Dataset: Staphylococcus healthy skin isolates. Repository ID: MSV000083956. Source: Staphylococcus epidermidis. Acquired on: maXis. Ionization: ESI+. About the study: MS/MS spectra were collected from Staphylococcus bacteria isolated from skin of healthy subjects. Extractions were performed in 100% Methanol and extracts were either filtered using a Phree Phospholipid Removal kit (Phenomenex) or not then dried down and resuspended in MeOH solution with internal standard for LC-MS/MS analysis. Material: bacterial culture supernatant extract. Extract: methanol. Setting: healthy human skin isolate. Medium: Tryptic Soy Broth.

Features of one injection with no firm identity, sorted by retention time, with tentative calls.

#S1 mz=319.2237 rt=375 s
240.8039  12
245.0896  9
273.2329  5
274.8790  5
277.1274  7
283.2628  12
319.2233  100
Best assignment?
Tentative composition C18H32NaO3+. Another ion of the same compound would help confirm this.

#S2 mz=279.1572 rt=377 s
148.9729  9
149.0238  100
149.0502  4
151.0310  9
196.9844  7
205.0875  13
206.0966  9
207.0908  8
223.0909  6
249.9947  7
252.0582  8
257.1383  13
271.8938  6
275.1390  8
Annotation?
[M+H]+ of C16H22O4; a weak lead is Dibutyl phthalate, CCCCOC(=O)c1ccccc1C(=O)OCCCC or something close to it. Likely class: Benzene and substituted derivatives. Estimated probability 0.63.
Chance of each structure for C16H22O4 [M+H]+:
Dibutyl phthalate, CCCCOC(=O)c1ccccc1C(=O)OCCCC 39%
Butyl isobutyl phthalate, CCCCOC(=O)c1ccccc1C(=O)OCC(C)C 7%
other 54%
Peak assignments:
205.0875 = C12H13O3+ (loss of C4H10O)
149.0238 = C8H5O3+

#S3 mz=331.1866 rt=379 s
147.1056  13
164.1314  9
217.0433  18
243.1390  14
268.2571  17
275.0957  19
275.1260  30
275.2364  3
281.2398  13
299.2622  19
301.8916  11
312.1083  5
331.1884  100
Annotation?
Tentative composition C20H27O4+. A better scan would help confirm this.

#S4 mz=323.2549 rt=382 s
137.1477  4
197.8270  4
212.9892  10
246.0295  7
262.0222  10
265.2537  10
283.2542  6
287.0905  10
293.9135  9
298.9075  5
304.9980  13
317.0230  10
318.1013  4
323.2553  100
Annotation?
Tentative composition C20H35O3+. A better scan would help confirm this.

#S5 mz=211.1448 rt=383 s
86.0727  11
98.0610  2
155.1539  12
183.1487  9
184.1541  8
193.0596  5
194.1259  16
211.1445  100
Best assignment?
C11H19N2O2+; most likely C11H18N2O2 as [M+H]+. No structure assigned. A better scan would help confirm this. Estimated probability 0.70.
Chance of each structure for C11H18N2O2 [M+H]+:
Cyclo(proline-leucine), CC(C)CC1NC(=O)C2CCCN2C1=O 24%
CCCC1NC(=O)C2CC(C)CN2C1=O 3%
other 73%
Peak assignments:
211.1445 = C11H19N2O2+ (precursor)
183.1487 = C10H19N2O+ (loss of CO)
155.1539 = C9H19N2+ (loss of C2O2)
98.0610 = C5H8NO+

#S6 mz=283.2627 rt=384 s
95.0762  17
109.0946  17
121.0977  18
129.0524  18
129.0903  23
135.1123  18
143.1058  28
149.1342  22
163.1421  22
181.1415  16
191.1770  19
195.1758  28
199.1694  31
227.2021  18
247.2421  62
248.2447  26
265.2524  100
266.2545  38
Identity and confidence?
Composition C18H35O2+; not identified further.

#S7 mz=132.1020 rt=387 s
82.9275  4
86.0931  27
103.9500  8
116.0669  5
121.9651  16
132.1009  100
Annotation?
Composition C6H14NO2+; not identified further.

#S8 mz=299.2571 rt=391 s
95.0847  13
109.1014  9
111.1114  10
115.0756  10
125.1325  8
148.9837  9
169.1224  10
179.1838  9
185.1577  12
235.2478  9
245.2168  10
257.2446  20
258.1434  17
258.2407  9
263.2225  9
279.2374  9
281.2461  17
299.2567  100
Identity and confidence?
Tentative composition C18H35O3+.

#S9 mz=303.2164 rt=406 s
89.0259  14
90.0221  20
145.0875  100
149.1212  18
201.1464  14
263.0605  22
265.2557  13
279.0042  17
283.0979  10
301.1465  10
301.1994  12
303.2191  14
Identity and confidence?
Composition C16H31O5+; not identified further. A better scan would help confirm this.

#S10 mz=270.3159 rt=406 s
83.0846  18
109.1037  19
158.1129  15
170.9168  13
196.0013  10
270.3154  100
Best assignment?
Tentative composition C18H40N+.

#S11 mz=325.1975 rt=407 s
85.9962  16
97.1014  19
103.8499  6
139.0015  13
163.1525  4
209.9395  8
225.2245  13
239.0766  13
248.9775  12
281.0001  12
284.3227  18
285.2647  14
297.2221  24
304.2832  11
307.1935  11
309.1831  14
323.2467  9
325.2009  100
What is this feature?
Composition C16H30NaO5+; not identified further. Another ion of the same compound would help confirm this.

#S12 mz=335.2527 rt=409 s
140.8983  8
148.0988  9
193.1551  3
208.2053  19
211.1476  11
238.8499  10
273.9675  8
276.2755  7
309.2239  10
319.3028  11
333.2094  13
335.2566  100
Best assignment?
Tentative composition C19H36NaO3+. Another ion of the same compound would help confirm this.

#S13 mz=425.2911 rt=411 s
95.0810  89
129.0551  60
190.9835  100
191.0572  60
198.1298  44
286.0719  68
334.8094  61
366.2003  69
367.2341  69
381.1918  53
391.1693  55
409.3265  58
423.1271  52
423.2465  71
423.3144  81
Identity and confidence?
Tentative composition C22H42NaO6+. Another ion of the same compound would help confirm this.

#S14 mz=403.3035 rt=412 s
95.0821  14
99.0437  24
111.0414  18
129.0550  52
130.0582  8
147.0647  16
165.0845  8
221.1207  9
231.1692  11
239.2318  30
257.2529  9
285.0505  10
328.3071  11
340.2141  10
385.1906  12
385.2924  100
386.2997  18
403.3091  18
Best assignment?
Tentative composition C22H43O6+. Estimated probability 0.87.
Chance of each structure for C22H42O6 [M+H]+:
Span 40, CCCCCCCCCCCCCCCC(=O)OCC(O)C1OCC(O)C1O 25%
bis(1-hexoxyethyl) hexanedioate, CCCCCCOC(C)OC(=O)CCCCC(=O)OC(C)OCCCCCC 4%
[1-(2,3-dihydroxypropoxy)-1-oxopropan-2-yl] hexadecanoate, CCCCCCCCCCCCCCCC(=O)OC(C)C(=O)OCC(O)CO 4%
other 67%
Peak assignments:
403.3091 = C22H43O6+ (precursor)
385.2924 = C22H41O5+ (loss of H2O)
147.0647 = C6H11O4+
129.0550 = C6H9O3+
99.0437 = C5H7O2+

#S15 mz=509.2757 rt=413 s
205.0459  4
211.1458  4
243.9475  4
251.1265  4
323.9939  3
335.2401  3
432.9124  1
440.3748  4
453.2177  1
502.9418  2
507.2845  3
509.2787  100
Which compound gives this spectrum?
Tentative composition C29H43NaO4P+. Another ion of the same compound would help confirm this.

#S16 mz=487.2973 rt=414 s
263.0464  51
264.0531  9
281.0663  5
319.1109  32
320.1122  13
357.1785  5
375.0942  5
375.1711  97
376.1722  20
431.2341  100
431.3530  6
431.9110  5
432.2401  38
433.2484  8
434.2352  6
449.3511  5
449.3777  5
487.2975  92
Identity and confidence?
Tentatively CC(C)(C)c1cc2c(c(C(C)(C)C)c1)OP(=O)(O)Oc1c(cc(C(C)(C)C)cc1C(C)(C)C)C2 (C29H43O4P, [M+H]+). Likely class: Organic phosphoric acids and derivatives. Estimated probability 0.55.
Chance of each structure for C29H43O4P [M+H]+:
CC(C)(C)c1cc2c(c(C(C)(C)C)c1)OP(=O)(O)Oc1c(cc(C(C)(C)C)cc1C(C)(C)C)C2 55%
COP1(=O)Oc2c(cc(C(C)(C)C)cc2C(C)(C)C)-c2cc(C(C)(C)C)cc(C(C)(C)C)c2O1 3%
CC(C)(C)c1cc(C(C)(C)C)c2cc1Cc1cc(c(C(C)(C)C)cc1C(C)(C)C)OP(=O)(O)O2 3%
other 39%
Peak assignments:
487.2975 = C29H44O4P+ (precursor)
433.2484 = C25H38O4P+ (loss of C4H6)
431.2341 = C25H36O4P+ (loss of C4H8)
375.1711 = C21H28O4P+
319.1109 = C17H20O4P+

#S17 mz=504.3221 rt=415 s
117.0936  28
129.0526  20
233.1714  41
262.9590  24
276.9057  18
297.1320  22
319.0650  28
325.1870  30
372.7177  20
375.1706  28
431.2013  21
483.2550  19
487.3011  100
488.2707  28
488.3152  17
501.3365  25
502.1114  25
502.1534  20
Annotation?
Tentative composition C31H42N3O3+. A better scan would help confirm this. Much of the strong signal is not assigned to this ion.

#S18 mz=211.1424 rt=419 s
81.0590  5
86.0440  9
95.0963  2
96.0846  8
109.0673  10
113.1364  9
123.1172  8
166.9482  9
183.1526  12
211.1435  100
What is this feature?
Tentative composition C11H19N2O2+. A better scan would help confirm this.

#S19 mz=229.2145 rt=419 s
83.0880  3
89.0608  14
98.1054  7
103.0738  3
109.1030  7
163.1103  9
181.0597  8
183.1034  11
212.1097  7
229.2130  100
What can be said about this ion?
C14H29O2+; most likely C14H28O2 as [M+H]+. No structure assigned.

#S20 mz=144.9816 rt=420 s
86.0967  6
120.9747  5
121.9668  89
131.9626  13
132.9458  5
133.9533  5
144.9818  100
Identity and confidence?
Reads as inorganic or metal-containing ion. Estimated probability 0.80.

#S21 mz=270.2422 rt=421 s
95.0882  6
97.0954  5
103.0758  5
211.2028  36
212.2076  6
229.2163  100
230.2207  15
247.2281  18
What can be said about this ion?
Composition C16H32NO2+; not identified further. A better scan would help confirm this. Estimated probability 0.97.
Peak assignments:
229.2163 = C14H29O2+ (loss of C2H3N)
103.0758 = C5H11O2+

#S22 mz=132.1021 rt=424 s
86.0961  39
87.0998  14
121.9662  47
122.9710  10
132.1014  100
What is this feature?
C6H14NO2+; most likely C6H13NO2 as [M+H]+. No structure assigned.

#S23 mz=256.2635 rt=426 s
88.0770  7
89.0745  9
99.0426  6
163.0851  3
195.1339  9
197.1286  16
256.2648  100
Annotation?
Tentative composition C16H34NO+. A better scan would help confirm this.

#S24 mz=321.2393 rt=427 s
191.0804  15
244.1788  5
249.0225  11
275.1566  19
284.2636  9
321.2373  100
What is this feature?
Tentative composition C18H34NaO3+. Another ion of the same compound would help confirm this.

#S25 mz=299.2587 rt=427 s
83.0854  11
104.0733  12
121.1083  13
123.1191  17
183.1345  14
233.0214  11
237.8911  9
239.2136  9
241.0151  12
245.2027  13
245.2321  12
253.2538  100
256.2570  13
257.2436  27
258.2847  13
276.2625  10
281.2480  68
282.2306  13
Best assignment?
C18H35O3+; most likely C18H34O3 as [M+H]+. No structure assigned. Estimated probability 0.87.
Chance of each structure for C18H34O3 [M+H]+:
FA 18:1+1O, CCCCCCCCC1OC1CCCCCCCC(=O)O 34%
10-Oxooctadecanoic acid, CCCCCCCCC(=O)CCCCCCCCC(=O)O 7%
other 59%
Peak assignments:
281.2480 = C18H33O2+ (loss of H2O)
253.2538 = C17H33O+ (loss of CH2O2)
83.0854 = C6H11+
